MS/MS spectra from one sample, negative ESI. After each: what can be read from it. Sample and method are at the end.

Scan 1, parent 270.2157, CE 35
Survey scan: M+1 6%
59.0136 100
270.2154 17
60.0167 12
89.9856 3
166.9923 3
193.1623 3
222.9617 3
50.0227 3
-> Composition C16H29O3-; not identified further. What was isolated is the M+1 isotope of that ion. tR 642 s.

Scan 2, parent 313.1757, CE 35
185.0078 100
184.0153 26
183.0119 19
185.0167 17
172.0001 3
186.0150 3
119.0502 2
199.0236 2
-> Best ion formula, uncertain: C17H27O3S-. What was isolated is the M+2 isotope of that ion. The spectrum may be mixed. tR 642 s.

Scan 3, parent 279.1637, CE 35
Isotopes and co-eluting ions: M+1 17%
96.9598 100 HO4S-
279.1634 82 C13H27O4S- (precursor)
130.9922 10
241.7472 7
126.9756 6
72.0676 6
118.9873 6
224.8212 6
228.0780 6
-> Best ion formula, uncertain: C13H27O4S-. This scan alone may not settle the call. tR 643 s.

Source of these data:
Species: Vibrio cholerae
Mass spectrometer: Thermo Fusion Orbitrap
Method: rp neg
Strain: N16961 background
Material: bacterial cells
This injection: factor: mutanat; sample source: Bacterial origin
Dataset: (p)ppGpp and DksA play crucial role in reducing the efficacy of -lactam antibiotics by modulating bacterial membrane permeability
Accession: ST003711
